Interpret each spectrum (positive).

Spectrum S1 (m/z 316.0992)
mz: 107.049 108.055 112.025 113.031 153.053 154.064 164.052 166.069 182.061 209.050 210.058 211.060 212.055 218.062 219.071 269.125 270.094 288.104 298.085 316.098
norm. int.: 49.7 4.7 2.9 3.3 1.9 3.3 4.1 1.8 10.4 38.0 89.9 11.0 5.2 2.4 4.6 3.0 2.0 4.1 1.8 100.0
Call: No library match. Ranked ion formulas (unconfirmed): C11H17F3NO6+ (score 0.09, explains 85%). Eluted at 4.1 min.

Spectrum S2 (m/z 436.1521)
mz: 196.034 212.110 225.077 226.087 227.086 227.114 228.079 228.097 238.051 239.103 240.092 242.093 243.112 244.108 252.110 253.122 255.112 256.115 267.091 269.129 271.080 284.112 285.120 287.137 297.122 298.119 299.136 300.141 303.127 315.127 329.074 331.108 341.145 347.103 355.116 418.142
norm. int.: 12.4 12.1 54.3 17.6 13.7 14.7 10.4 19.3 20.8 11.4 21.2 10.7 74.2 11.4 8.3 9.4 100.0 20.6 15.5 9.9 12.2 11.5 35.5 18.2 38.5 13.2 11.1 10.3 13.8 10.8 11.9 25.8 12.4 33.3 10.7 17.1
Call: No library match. Ranked ion formulas (unconfirmed): C20H26N3O6S+ (score 0.52, explains 94%). Top candidate: [M+H]+ of C20H25N3O6S. Assuming C20H26N3O6S+: assigned ions: 418.142 C20H24N3O5S+, 329.074 C16H13N2O6+, 315.127 C15H23O5S+, 303.127 C14H23O5S+, 300.141 C18H22NOS+, 298.119 C16H16N3O3+, 297.122 C17H17N2O3+, 271.080 C16H15O2S+, 269.129 C16H17N2O2+, 255.112 C15H15N2O2+, 244.108 C13H14N3O2+, 243.112 C14H15N2O2+, 242.093 C13H12N3O2+, 239.103 C11H15N2O4+, 228.097 C9H14N3O4+, 225.077 C11H13O5+, 212.110 C11H18NOS+, 196.034 C7H6N3O4+. Neutral losses: H2O to 418.142. Eluted at 3.2 min.

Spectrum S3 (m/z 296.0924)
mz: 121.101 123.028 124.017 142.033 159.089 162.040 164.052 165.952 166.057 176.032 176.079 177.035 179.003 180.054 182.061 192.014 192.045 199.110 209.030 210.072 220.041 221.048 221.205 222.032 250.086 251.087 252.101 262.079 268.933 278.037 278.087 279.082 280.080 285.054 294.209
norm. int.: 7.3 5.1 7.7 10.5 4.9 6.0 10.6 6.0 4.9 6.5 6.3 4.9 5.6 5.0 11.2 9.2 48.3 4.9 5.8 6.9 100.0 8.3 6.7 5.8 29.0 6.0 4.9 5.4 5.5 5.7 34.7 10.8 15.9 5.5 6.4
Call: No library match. Formula: undetermined. Neutral losses: CH2O2 to 250.086, C5H8O4 to 164.052. Eluted at 3.5 min.

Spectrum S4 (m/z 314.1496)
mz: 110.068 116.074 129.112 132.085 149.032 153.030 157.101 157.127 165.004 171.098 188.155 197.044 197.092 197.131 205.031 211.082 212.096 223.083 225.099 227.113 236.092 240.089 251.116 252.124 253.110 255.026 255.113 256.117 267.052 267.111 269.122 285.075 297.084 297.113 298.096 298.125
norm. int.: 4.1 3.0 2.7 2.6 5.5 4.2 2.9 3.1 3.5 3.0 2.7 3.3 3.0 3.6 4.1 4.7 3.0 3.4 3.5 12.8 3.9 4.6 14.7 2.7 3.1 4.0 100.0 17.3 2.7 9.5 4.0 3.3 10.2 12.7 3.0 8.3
ion: - - - - - [C6H5N2O3+] - - - - - - - - - - - - - - - - - - - - [C15H15N2O2+] - - [C16H15N2O2+] - - - - - -
Call: Best ion formula, uncertain: C17H20N3O3+. Eluted at 2.8 min.

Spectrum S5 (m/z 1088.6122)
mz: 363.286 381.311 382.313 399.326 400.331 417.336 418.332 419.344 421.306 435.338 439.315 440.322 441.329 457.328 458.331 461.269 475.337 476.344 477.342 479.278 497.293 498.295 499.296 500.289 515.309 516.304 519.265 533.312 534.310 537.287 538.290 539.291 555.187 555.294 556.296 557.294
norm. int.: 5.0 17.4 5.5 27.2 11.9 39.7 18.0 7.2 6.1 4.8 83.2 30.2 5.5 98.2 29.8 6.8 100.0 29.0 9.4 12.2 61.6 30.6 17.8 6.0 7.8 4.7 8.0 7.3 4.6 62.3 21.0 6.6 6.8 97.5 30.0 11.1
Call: Composition C54H96NaO16S2+; not identified further. The selected precursor is its M+1 isotope peak. Eluted at 4.5 min.

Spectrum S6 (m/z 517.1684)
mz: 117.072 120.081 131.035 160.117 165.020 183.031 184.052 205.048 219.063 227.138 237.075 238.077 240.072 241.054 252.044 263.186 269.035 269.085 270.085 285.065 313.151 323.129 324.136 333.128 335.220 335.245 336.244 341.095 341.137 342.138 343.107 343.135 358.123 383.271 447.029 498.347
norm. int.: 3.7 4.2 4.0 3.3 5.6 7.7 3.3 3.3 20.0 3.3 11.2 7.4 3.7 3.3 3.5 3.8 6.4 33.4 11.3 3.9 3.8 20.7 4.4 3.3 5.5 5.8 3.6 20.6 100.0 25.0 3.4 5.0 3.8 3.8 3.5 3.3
ion: - - - - - - - - [C12H11O4+] - [C12H13O5+] - - - - - - [C9H17O9+] - - - [C20H19O4+] - - - - - - [C20H21O5+] - - [C23H19O3+] - - - -
Call: Best ion formula, uncertain: C26H29O11+. Eluted at 4.1 min.

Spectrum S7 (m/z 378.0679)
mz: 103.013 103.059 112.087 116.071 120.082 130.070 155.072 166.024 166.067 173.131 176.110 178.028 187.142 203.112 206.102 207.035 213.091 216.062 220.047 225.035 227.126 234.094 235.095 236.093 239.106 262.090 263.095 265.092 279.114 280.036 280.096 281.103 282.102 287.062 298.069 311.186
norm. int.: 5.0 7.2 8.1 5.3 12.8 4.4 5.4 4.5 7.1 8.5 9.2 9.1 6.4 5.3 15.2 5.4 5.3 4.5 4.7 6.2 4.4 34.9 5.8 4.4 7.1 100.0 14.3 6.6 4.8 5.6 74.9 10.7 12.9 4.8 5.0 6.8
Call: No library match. Ranked ion formulas (unconfirmed): C15H18FKN3O3S+ (score 0.47, explains 93%). Low-mass fragments fit 116.071 C5H10NO2+. Eluted at 3.0 min.

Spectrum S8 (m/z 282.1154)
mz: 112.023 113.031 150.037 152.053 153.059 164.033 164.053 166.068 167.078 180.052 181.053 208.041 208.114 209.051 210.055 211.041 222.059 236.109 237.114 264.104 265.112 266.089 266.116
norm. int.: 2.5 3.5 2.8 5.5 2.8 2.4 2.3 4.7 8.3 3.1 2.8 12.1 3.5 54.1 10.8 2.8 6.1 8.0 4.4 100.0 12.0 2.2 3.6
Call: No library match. Ranked ion formulas (unconfirmed): C14H20NO3S+ (score 0.53, explains 71%). Top candidate: [M+H]+ of C14H19NO3S. Assuming C14H20NO3S+: peaks explained: 264.104 C14H18NO2S+, 236.109 C13H18NOS+, 222.059 C11H12NO2S+, 208.041 C10H10NO2S+, 166.068 C9H12NS+, 152.053 C8H10NS+. Neutral losses: H2O to 264.104. Eluted at 3.5 min.

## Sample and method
Source given for the study: animalia
MS platform: maXis
Preparation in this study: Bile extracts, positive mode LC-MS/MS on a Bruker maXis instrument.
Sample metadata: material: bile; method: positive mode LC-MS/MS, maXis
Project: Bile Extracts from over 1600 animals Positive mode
